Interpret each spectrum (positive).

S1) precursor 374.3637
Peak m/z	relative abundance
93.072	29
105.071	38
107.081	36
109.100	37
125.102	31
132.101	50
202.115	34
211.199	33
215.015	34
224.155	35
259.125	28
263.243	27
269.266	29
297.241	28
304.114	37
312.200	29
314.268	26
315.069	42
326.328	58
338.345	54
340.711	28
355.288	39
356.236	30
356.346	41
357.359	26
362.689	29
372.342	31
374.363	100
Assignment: Tentative composition C22H48NO3+. This spectrum alone may not be enough to confirm it. Much of the strong signal is not assigned to this ion. RT = 390 s

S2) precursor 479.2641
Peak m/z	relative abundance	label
85.100	6	C6H13+
89.054	6
93.070	7	C7H9+
99.088	6
120.049	8
121.073	6
124.086	7
135.099	5
139.049	6
139.096	5
183.072	6
187.150	5	C11H23S+
209.092	8
209.124	5
229.138	6
267.183	6
295.229	6
309.272	8
313.075	5
357.175	6
365.693	7
377.260	5
396.187	5
399.308	100	C21H44NaO5+ (loss of SO3)
399.410	8
400.314	11
431.154	15
449.270	6
Assignment: [M+Na]+ of C21H44O8S; a weak lead is CCCCCCCCCCCCCOCCOCCOCCOCCOS(=O)(=O)O or something close to it. This scan alone may not settle the call. Estimated probability 0.66. RT = 392 s.
Structure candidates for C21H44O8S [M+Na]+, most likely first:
  CCCCCCCCCCCCCOCCOCCOCCOCCOS(=O)(=O)O (0.66)
  not listed (0.34)

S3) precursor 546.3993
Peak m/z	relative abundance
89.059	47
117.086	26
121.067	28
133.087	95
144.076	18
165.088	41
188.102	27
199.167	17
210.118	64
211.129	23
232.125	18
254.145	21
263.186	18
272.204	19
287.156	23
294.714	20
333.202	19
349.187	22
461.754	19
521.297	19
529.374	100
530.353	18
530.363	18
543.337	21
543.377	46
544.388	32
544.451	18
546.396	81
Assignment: Mass differences fit NH3 to 529.374. By mass alone: 89.059 C4H9O2+. Often a marker: 89.059 (polyethylene glycol unit); isomers are possible. RT = 398 s

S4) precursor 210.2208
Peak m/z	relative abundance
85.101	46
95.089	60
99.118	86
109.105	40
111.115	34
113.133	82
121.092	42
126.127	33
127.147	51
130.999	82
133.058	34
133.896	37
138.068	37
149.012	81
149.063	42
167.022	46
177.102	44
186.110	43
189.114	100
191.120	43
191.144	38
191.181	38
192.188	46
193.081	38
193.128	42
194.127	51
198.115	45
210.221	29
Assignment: Tentative composition C14H28N+. Much of the strong signal is not assigned to this ion. RT = 400 s

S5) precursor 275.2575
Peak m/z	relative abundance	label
83.086	4
85.101	28	C6H13+
86.106	4
88.918	3
89.060	56
90.062	4
97.103	6
99.115	7
107.070	100	C4H11O3+
107.108	3
108.073	11
113.138	3
127.149	3
169.195	6	C12H25+
170.207	4
213.220	4
213.238	4
217.139	3
254.144	4
257.243	3
272.699	3
272.877	2
275.258	22	C16H35O3+ precursor
Assignment: Likely 2-(2-dodecoxyethoxy)ethanol, CCCCCCCCCCCCOCCOCCO or a close isomer (C16H34O3, [M+H]+). Estimated probability 0.73. RT = 411 s.
Structure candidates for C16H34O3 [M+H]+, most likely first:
  2-(2-dodecoxyethoxy)ethanol, CCCCCCCCCCCCOCCOCCO (0.73)
  not listed (0.27)

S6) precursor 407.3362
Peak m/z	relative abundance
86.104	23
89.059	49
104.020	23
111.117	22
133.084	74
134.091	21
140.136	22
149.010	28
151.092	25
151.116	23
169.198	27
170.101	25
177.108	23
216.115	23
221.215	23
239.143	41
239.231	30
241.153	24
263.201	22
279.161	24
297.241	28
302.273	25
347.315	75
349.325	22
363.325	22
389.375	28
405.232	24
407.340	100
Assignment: Mass differences fit C2H4O2 to 347.315. By mass alone: 111.117 C8H15+, 89.059 C4H9O2+. Often a marker: 89.059 (polyethylene glycol unit); isomers are possible. RT = 411 s

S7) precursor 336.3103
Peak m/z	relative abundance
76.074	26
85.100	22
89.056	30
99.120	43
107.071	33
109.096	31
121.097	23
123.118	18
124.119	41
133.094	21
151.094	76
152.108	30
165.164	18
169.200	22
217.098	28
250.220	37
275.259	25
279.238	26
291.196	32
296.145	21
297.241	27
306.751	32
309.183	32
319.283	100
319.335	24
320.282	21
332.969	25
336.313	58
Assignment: Mass differences fit NH3 to 319.283. By mass alone: 85.100 C6H13+. RT = 411 s

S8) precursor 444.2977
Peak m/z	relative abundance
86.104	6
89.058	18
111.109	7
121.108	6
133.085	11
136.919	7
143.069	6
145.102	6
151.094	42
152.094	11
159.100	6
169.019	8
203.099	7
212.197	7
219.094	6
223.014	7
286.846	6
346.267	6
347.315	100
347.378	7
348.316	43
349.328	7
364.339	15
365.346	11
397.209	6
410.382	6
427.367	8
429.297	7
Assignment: Composition C20H46NO7S+; not identified further. Another ion of the same compound would help confirm this. RT = 413 s

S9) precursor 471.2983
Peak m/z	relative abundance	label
89.058	8	C4H9O2+
113.132	2
127.146	2
133.086	13	C6H13O3+
151.096	5	C6H15O4+
155.185	3
177.112	6	C8H17O4+
195.122	17	C8H19O5+
196.127	3
275.081	2
391.341	100	C22H47O5+ (loss of SO3)
392.343	30
393.346	8
Assignment: [M+H]+ of C22H46O8S; a weak lead is CCCCCCCCCCCCCCOCCOCCOCCOCCOS(=O)(=O)O or something close to it. Likely class: Organic sulfuric acids and derivatives. Estimated probability 0.70. RT = 415 s.
Structure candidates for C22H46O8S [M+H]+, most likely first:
  CCCCCCCCCCCCCCOCCOCCOCCOCCOS(=O)(=O)O (0.70)
  not listed (0.30)

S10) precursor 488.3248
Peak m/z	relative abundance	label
80.053	7
89.060	13	C4H9O2+
113.138	7
117.088	9
133.084	20	C6H13O3+
141.058	7
146.093	8
167.994	7
177.109	15
195.122	15	C8H19O5+
233.076	7
243.125	7
284.261	7
287.291	7
295.140	8
345.250	7
371.199	7
371.226	8	C20H35O4S+
391.341	100	C22H47O5+ (loss of H3NO3S)
392.345	42
393.335	8
397.202	11
408.367	38
409.362	13
417.224	7
419.204	7
471.352	7
472.302	7
Assignment: Tentative composition C22H50NO8S+. Another ion of the same compound would help confirm this. Estimated probability 0.86. RT = 415 s

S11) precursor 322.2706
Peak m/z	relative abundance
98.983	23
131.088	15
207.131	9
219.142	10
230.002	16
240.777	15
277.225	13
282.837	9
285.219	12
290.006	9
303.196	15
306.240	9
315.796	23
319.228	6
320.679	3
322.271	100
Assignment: Composition C18H37NNaO2+; not identified further. Another ion of the same compound would help confirm this. RT = 416 s

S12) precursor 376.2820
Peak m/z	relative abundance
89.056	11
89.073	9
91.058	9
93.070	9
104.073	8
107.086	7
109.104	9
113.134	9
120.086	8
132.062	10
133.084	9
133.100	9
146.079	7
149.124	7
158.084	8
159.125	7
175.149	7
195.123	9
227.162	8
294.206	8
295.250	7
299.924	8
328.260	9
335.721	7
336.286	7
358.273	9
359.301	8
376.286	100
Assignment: Tentative composition C23H38NO3+. This scan alone may not settle the call. RT = 417 s

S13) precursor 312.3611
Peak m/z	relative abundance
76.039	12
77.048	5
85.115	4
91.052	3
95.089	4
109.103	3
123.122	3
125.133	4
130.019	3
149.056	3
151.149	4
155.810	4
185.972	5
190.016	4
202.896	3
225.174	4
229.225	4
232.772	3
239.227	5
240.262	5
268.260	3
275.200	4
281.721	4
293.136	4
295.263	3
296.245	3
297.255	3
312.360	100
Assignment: By mass alone: 76.039 C2H6NO2+. RT = 417 s

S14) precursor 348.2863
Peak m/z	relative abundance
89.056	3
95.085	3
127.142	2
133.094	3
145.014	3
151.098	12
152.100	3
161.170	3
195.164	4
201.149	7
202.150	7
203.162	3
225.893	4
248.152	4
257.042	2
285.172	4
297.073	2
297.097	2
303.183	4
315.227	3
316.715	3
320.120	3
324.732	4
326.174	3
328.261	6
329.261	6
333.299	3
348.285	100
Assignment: Composition C20H39NNaO2+; not identified further. Another ion of the same compound would help confirm this. RT = 427 s

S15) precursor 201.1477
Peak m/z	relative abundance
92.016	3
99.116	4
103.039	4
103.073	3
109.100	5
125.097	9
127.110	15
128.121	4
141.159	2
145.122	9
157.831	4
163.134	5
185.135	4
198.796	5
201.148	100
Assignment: Tentative composition C11H21O3+. RT = 429 s

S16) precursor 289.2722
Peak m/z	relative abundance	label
75.883	16
85.102	24	C6H13+
85.120	16
89.060	43
96.955	15
97.102	8	C7H13+
99.117	17	C7H15+
107.069	100	C4H11O3+
107.108	4
108.072	34
109.970	7
110.149	10
113.053	7
183.216	9
183.857	4
203.177	10
205.013	9
205.033	11
213.234	13
216.007	11
220.934	15
227.237	7	C15H31O+ (loss of C2H6O2)
242.241	12
245.071	9
289.276	12	C17H37O3+ precursor
Assignment: Ion C17H37O3+, likely [M+H]+ of C17H36O3; structure open. This scan alone may not settle the call. Estimated probability 0.91. RT = 433 s.
Structure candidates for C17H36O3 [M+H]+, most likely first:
  2-(2-tridecoxyethoxy)ethanol, CCCCCCCCCCCCCOCCOCCO (0.35)
  2-[2-(11-methyldodecoxy)ethoxy]ethanol, CC(C)CCCCCCCCCCOCCOCCO (0.04)
  not listed (0.61)

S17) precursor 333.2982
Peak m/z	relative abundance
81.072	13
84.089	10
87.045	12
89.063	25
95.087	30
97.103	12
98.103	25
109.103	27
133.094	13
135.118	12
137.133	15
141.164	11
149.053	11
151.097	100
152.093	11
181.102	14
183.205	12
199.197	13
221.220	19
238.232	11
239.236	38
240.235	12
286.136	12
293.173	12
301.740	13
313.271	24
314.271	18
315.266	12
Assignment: Ion C19H41O4+, likely [M+H]+ of C19H40O4; structure open. Much of the strong signal is not assigned to this ion. RT = 434 s

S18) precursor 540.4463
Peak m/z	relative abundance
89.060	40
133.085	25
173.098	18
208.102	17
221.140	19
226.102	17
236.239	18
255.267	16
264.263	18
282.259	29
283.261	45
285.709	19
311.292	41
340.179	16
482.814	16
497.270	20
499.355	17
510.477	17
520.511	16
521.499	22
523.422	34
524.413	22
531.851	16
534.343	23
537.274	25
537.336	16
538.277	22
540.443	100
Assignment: Tentative composition C28H62NO8+. This scan alone may not settle the call. Much of the strong signal is not assigned to this ion. RT = 451 s

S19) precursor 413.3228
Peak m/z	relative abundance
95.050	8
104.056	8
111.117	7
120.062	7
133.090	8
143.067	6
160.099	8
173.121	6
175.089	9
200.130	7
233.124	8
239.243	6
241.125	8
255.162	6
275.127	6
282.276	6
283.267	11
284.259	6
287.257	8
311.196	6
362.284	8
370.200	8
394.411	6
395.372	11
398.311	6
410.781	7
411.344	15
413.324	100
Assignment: Tentative composition C22H46NaO5+. Another ion of the same compound would help confirm this. RT = 455 s

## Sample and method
Sample origin: Homo sapiens
Mass spectrometer: maXis
Sample metadata: extract: ethanol-water (1:1); clinical group: healthy; material: skin swab, pinky finger; method: C18 reverse phase, ESI positive, maXis Impact HD
Data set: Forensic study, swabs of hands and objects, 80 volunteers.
